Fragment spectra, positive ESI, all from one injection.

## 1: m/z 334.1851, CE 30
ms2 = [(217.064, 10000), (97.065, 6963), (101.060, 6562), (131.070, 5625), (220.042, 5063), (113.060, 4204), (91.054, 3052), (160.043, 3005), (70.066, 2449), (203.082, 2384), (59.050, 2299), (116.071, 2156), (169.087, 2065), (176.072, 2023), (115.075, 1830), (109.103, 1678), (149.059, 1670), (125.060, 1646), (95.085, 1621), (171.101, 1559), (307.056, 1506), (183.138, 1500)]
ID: The ion is C15H28NO7+. This scan alone may not settle the call. (p = 0.95). Observed at 10.4 min.
Peak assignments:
m/z 183.138 C11H19O2+
m/z 176.072 C10H10NO2+
m/z 169.087 C9H13O3+
m/z 149.059 C9H9O2+
m/z 125.060 C7H9O2+
m/z 115.075 C6H11O2+
m/z 113.060 C6H9O2+
m/z 109.103 C8H13+
m/z 101.060 C5H9O2+
m/z 97.065 C6H9O+
m/z 95.085 C7H11+
m/z 91.054 C7H7+
m/z 59.050 C3H7O+

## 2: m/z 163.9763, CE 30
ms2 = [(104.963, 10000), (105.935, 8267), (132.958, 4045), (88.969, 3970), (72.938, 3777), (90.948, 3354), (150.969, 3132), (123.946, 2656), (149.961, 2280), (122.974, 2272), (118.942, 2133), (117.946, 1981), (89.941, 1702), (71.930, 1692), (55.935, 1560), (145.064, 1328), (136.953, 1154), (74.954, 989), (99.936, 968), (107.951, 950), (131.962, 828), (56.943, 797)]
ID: Likely inorganic or metal-containing ion. (p = 0.80). Observed at 10.5 min.

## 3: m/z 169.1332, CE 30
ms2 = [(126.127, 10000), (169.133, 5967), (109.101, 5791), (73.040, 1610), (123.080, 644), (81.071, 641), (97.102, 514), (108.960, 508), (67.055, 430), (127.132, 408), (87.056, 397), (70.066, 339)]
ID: C9H17N2O+; most likely C9H16N2O as [M+H]+. No structure assigned. (p = 0.84). Observed at 10.5 min.
Peak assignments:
m/z 169.133 precursor
m/z 126.127 C8H16N+
m/z 123.080 C8H11O+
m/z 109.101 C8H13+
m/z 97.102 C7H13+
m/z 81.071 C6H9+
m/z 73.040 C2H5N2O+
m/z 67.055 C5H7+

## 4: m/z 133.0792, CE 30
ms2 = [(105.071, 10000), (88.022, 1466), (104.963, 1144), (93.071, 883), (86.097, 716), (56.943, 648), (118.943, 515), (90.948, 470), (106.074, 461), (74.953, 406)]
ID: Tentative composition C5H13N2S+. Much of the strong signal is not assigned to this ion. Observed at 10.5 min.

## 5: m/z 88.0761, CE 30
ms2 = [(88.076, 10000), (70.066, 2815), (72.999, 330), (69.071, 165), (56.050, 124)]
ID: The ion is C4H10NO+. (p = 0.92). Observed at 10.5 min.
Peak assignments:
m/z 88.076 precursor
m/z 70.066 C4H8N+
m/z 56.050 C3H6N+
Chance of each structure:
Diethanolamine, OCCNCCO as [M+H-H2O]+: 28%
1,2-dimethylaziridin-2-ol, CN1CC1(C)O as [M+H]+: 5%
2-(1-Aziridinyl)ethanol, OCCN1CC1 as [M+H]+: 4%
not listed: 63%

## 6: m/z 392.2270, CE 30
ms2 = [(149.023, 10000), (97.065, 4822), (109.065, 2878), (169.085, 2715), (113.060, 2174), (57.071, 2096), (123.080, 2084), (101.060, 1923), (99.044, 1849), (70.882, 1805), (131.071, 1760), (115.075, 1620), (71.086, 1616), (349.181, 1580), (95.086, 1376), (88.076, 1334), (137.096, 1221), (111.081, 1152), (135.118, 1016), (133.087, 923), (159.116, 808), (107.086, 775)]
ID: C18H34NO8+; most likely C18H30O8 as [M+NH4]+. No structure assigned. (p = 0.78). Observed at 10.5 min.
Peak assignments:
m/z 149.023 C8H5O3+
m/z 137.096 C9H13O+
m/z 135.118 C10H15+
m/z 133.087 C6H13O3+
m/z 131.071 C6H11O3+
m/z 123.080 C8H11O+
m/z 115.075 C6H11O2+
m/z 113.060 C6H9O2+
m/z 111.081 C7H11O+
m/z 109.065 C7H9O+
m/z 107.086 C8H11+
m/z 101.060 C5H9O2+
m/z 99.044 C5H7O2+
m/z 97.065 C6H9O+
m/z 95.086 C7H11+
m/z 71.086 C5H11+
m/z 57.071 C4H9+

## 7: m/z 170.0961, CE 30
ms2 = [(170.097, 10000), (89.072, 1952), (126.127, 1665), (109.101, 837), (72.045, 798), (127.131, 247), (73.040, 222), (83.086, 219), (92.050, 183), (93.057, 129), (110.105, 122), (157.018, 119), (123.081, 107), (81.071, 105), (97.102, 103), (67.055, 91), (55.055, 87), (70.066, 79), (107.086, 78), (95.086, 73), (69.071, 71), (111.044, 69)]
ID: Tentative composition C12H12N+. Observed at 10.5 min.

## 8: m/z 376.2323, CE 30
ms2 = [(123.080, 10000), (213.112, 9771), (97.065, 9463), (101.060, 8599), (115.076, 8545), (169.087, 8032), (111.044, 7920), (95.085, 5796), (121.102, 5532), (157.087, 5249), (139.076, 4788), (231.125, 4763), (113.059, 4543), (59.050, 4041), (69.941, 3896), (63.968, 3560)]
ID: The ion is C18H34NO7+. This scan alone may not settle the call. (p = 0.94). Observed at 10.5 min.
Peak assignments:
m/z 169.087 C9H13O3+
m/z 157.087 C8H13O3+
m/z 139.076 C8H11O2+
m/z 123.080 C8H11O+
m/z 121.102 C9H13+
m/z 115.076 C6H11O2+
m/z 113.059 C6H9O2+
m/z 111.044 C6H7O2+
m/z 101.060 C5H9O2+
m/z 97.065 C6H9O+
m/z 95.085 C7H11+
m/z 59.050 C3H7O+

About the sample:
Source: Homo sapiens
MS platform: Agilent 6545 QTOF
Run details: material: breast cancer cells; genotype: KDM2B knockdown (shKDM2B); strain: MDA-MB-231; extract: 80% methanol; chromatography: Reversed phase; Agilent InfityLab Poroshell 120 SB-C18 (100 x 2.1mm, 2.7um)
Title: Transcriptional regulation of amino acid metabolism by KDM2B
